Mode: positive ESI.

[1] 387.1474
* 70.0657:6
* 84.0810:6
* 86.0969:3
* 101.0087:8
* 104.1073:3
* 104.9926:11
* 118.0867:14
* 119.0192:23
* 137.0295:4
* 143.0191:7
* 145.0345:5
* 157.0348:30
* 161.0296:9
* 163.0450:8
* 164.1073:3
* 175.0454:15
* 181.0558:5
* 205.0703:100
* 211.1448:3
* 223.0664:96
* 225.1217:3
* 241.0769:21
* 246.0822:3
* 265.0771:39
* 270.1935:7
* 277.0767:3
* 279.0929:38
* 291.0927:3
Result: Small ions: 118.0867 C5H12NO2+, 84.0810 C5H10N+, 70.0657 C4H8N+. Eluted at 0.3 min.

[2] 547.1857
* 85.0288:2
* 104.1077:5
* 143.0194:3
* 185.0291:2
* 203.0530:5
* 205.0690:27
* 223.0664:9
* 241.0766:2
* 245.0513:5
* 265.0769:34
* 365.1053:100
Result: Small ions: 104.1077 C5H14NO+. Formula candidates: C25H31N4O8S+ (94% of fragment height). Eluted at 0.3 min.

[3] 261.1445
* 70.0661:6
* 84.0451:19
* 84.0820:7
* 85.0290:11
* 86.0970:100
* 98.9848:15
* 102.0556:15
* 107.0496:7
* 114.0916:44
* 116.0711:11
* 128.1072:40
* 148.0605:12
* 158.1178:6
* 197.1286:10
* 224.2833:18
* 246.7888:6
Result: [M+H]+ of C11H20N2O5; a weak lead is Leu-Glu, CC(C)CC(N)C(=O)NC(CCC(=O)O)C(=O)O or something close to it. Class: Carboxylic acids and derivatives. Estimated probability 0.61. Eluted at 0.5 min.
Peak assignments: m/z 70.0661 C4H8N+; m/z 84.0451 C4H6NO+; m/z 84.0820 C5H10N+; m/z 85.0290 C4H5O2+; m/z 86.0970 C5H12N+; m/z 102.0556 C4H8NO2+; m/z 107.0496 C7H7O+; m/z 114.0916 C6H12NO+; m/z 116.0711 C5H10NO2+; m/z 128.1072 C7H14NO+; m/z 148.0605 C5H10NO4+; m/z 158.1178 C8H16NO2+; m/z 197.1286 C10H17N2O2+ loss of CH2O2 + H2O
Candidates for C11H20N2O5 [M+H]+, with the chance of each: Leu-Glu, CC(C)CC(N)C(=O)NC(CCC(=O)O)C(=O)O, p=0.14; Isoleucylglutamate, CCC(C)C(N)C(=O)NC(CCC(=O)O)C(=O)O, p=0.03; not listed, p=0.83

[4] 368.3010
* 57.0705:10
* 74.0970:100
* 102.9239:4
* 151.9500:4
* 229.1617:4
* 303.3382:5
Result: Small ions: 74.0970 C4H12N+, 57.0705 C4H9+. Eluted at 3.0 min.

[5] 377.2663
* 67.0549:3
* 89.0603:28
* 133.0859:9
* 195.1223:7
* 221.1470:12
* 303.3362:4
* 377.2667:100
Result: Probably MG 18:2, C21H38O4, as [M+Na]+. This ion alone may not settle the call. Estimated probability 0.78. Eluted at 6.0 min.
Peak assignments: m/z 67.0549 C5H7+; m/z 377.2667 C21H38NaO4+ precursor

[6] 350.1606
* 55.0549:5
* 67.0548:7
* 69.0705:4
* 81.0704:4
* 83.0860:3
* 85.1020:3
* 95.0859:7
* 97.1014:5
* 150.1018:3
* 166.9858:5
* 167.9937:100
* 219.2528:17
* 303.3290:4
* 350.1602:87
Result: Small ions: 95.0859 C7H11+, 67.0548 C5H7+. Formula candidates: C18H24NO6+ (68% of fragment height); C10H30N3O6P2+ (68% of fragment height). Eluted at 6.4 min.

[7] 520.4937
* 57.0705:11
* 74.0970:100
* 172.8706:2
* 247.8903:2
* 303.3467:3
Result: Small ions: 74.0970 C4H12N+, 57.0705 C4H9+. Eluted at 6.6 min.

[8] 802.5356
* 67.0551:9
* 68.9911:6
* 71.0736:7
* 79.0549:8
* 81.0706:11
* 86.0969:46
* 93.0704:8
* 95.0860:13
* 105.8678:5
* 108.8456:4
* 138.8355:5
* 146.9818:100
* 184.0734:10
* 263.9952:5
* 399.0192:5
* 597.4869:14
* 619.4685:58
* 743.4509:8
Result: Probably PC 36:5, C44H78NO8P, as [M+Na]+. Estimated probability 0.90. Eluted at 6.8 min.
Peak assignments: m/z 67.0551 C5H7+; m/z 79.0549 C6H7+; m/z 81.0706 C6H9+; m/z 86.0969 C5H12N+; m/z 93.0704 C7H9+; m/z 95.0860 C7H11+; m/z 146.9818 C2H5NaO4P+; m/z 619.4685 C32H69NaO7P+

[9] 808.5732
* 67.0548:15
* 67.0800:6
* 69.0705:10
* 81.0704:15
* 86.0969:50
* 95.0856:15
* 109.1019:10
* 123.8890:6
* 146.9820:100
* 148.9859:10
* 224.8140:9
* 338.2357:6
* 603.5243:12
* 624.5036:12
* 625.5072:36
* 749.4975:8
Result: Small ions: 109.1019 C8H13+, 95.0856 C7H11+, 86.0969 C5H12N+, 81.0704 C6H9+, 69.0705 C5H9+, 67.0548 C5H7+. Possible markers: 86.0969 (leucine or isoleucine immonium). Eluted at 7.5 min.

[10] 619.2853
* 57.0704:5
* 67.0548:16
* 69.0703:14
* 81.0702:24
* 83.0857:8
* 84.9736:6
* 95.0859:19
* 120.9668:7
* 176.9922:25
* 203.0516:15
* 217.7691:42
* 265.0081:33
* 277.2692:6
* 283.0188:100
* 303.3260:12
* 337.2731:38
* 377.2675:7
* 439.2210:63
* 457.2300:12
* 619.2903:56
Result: The ion is C27H49NaO12P+. Eluted at 8.2 min.

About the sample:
Organisms in the study include: Botrytis cinerea, Bacillus subtilis
Mass spectrometer: Q Exactive HF
Study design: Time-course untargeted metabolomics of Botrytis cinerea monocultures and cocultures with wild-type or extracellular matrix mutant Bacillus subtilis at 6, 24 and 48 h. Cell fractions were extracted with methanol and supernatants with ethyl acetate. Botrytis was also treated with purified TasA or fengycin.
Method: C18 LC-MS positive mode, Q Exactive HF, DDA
Data set: Botrytis-Bacillus - Interaction
Tags: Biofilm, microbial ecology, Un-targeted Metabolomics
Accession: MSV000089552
